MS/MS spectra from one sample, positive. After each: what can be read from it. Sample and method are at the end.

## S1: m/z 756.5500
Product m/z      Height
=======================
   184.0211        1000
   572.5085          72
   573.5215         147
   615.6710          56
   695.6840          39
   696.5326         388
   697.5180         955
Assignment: Candidate ion formulas, none certain: C40H80NNaO8P+ (score 0.62, explains 83%); C42H79NO8P+ (score 0.26, explains 77%). Top candidate: [M+Na]+ of C40H80NO8P. If C40H80NNaO8P+: fragments: 697.5180 C40H74O7P+, 696.5326 C40H75NO6P+, 184.0211 C5H7NNaO5+. Retention time: 38.3 min.

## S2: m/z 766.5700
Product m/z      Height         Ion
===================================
   184.0086         784
   623.6193          74
   624.5825         135
   625.5542        1000 C42H73O3+
   707.5296          71
   749.5748          31
Assignment: Best ion formula, uncertain: C44H81NO7P+. Retention time: 37.0 min.

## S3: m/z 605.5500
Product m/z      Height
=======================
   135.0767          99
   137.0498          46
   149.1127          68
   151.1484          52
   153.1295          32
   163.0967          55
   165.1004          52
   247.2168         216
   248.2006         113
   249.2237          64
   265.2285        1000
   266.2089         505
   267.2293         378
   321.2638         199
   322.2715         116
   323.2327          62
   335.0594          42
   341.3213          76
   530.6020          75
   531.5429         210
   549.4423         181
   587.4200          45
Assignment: Ion formula C39H73O4+; adduct and structure open. A better scan would help confirm this. Retention time: 45.5 min.

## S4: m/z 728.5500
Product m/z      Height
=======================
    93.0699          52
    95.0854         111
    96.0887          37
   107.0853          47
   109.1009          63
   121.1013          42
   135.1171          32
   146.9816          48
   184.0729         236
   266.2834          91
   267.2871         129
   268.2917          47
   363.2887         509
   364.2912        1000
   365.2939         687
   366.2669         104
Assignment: By mass alone: 109.1009 C8H13+, 95.0854 C7H11+, 93.0699 C7H9+. Retention time: 45.4 min.

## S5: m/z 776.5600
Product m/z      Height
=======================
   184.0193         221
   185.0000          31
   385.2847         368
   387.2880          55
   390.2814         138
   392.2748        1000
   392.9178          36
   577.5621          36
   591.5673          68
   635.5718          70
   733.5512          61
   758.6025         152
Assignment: Best ion formula, uncertain: C45H79NO7P+. A better scan would help confirm this. Retention time: 50.3 min.

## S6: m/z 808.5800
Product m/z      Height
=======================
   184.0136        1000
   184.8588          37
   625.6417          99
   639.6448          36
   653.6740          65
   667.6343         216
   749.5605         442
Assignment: Best ion formula, uncertain: C46H83NO8P+. A better scan would help confirm this. Retention time: 49.6 min.

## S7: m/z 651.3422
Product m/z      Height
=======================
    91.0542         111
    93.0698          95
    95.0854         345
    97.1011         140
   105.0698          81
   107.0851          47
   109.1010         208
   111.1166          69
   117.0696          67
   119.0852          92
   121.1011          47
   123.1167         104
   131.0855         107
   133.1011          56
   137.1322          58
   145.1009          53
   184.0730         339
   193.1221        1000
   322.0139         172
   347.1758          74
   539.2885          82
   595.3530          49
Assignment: By mass alone: 145.1009 C11H13+, 137.1322 C10H17+, 133.1011 C10H13+, 131.0855 C10H11+, 123.1167 C9H15+, 119.0852 C9H11+, 117.0696 C9H9+, 111.1166 C8H15+, 109.1010 C8H13+, 105.0698 C8H9+, 97.1011 C7H13+, 95.0854 C7H11+, 93.0698 C7H9+, 91.0542 C7H7+. Retention time: 36.0 min.

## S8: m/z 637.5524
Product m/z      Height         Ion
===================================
    91.0544          99     C7H7+
    93.0697         247     C7H9+
    95.0853         373    C7H11+
    97.0645         202    C6H9O+
    97.1010         151    C7H13+
   107.0854         146    C8H11+
   109.1008         235    C8H13+
   117.0693          64     C9H9+
   119.0855          98    C9H11+
   121.1009         283    C9H13+
   123.1164         118    C9H15+
   131.0851          81   C10H11+
   133.1006          70   C10H13+
   135.1164         239   C10H15+
   145.1008          70   C11H13+
   147.1154          62
   149.1321         105   C11H17+
   159.1151          62
   307.2989        1000  C21H39O+
   525.1772         105
   581.2402         179
   637.5538         301 C43H73O3+ precursor
Assignment: Best ion formula, uncertain: C43H73O3+. Retention time: 49.5 min.

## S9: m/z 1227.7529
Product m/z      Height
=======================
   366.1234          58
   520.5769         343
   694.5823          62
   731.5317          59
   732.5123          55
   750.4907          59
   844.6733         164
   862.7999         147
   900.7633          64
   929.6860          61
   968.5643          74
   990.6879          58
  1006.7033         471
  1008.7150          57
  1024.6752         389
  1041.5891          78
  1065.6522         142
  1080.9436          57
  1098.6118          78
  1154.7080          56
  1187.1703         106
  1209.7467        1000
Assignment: Precursor loses H2O to 1209.7467, C8H13NO5 to 1024.6752. Retention time: 33.8 min.

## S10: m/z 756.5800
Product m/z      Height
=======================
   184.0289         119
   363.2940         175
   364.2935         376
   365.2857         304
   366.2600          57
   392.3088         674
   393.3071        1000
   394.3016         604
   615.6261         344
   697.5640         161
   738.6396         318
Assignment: Best ion formula, uncertain: C43H81NO7P+. The selected precursor is its M+2 isotope peak. Retention time: 51.2 min.

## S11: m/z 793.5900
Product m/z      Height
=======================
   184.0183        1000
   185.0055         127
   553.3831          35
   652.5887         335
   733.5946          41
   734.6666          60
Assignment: Best ion formula, uncertain: C46H83NO7P+. The selected precursor is its M+1 isotope peak. Retention time: 43.2 min.

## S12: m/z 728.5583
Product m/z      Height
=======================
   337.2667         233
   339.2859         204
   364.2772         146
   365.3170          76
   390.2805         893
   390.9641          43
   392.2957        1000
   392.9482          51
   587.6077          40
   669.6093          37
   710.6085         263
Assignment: Best ion formula, uncertain: C41H79NO7P+. Retention time: 51.1 min.

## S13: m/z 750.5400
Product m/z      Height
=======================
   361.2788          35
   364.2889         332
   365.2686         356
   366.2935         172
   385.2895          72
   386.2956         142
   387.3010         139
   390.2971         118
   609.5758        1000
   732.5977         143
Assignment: Best ion formula, uncertain: C43H77NO7P+. A better scan would help confirm this. Retention time: 42.1 min.

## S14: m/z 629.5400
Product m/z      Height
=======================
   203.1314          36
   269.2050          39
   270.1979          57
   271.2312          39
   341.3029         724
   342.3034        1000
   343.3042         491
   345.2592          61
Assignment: Best ion formula, uncertain: C41H71O4+. The selected precursor is its M+2 isotope peak. Retention time: 46.1 min.

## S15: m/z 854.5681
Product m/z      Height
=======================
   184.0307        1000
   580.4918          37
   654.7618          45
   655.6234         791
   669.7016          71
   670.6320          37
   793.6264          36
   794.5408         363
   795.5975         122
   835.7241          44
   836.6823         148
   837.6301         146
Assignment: Best ion formula, uncertain: C50H81NO8P+. Retention time: 34.0 min.

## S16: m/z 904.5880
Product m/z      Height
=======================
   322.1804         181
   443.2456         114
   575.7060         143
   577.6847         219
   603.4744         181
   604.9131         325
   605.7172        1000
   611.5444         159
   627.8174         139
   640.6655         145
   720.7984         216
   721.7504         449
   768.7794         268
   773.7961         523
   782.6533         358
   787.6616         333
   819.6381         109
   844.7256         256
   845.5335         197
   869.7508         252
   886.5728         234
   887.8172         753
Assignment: Best ion formula, uncertain: C47H87NO13P+. A better scan would help confirm this. Some main peaks are unassigned, so the spectrum may be mixed. Retention time: 50.7 min.

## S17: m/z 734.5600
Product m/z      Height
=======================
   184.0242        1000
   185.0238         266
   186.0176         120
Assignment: Candidate ion formulas, none certain: C40H82NO6P2+ (score 0.36, explains 94%). Retention time: 40.1 min.

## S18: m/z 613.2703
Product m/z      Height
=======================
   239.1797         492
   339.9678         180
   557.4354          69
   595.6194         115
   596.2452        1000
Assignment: Precursor loses NH3 to 596.2452. Candidate ion formulas, none certain: C27H41N4O12+ (score 0.34, explains 70%); C33H44BrF2N4+ (score 0.14, explains 70%). Retention time: 33.5 min.

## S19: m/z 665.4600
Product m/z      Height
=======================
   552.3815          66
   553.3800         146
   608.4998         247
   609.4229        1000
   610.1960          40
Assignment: [M+H]+ of C42H63O4P; best candidate, uncertain: Tris(2,4-di-tert-butylphenyl)phosphate, CC(C)(C)c1ccc(OP(=O)(Oc2ccc(C(C)(C)C)cc2C(C)(C)C)Oc2ccc(C(C)(C)C)cc2C(C)(C)C)c(C(C)(C)C)c1. The selected precursor is its M+2 isotope peak. Retention time: 48.0 min.

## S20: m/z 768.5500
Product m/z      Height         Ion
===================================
   184.0160         886 C7H7NO3P+
   377.2396          55
   626.7740          33
   627.5698        1000 C42H75O3+
   708.5123          32
   709.4952         100
   725.5362          41
   750.4958          47
Assignment: Best ion formula, uncertain: C43H79NO8P+. A better scan would help confirm this. Retention time: 36.5 min.

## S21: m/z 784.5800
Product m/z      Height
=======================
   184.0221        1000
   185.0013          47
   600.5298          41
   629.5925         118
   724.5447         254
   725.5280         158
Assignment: Best ion formula, uncertain: C44H83NO8P+. A better scan would help confirm this. Retention time: 46.5 min.

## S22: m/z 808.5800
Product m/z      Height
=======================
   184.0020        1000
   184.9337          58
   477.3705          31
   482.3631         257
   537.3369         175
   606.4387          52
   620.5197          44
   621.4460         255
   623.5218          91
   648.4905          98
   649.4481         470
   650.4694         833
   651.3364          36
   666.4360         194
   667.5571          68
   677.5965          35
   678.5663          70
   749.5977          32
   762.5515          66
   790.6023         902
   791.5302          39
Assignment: A weak lead: PC 38:5, C46H82NO8P, [M+H]+. Retention time: 33.9 min.

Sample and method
Species: Homo sapiens
MS platform: LTQ Orbitrap Velos
Preparation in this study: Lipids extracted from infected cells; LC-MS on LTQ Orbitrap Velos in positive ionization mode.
Run details: time: 0 h post-infection; treatment: mock infection; method: lipidomics, positive ionization, LTQ Orbitrap Velos; dose: MOI 5; material: cells; strain: 2B4
Data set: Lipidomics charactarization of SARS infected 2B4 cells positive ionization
Tags: proteomics
Accession: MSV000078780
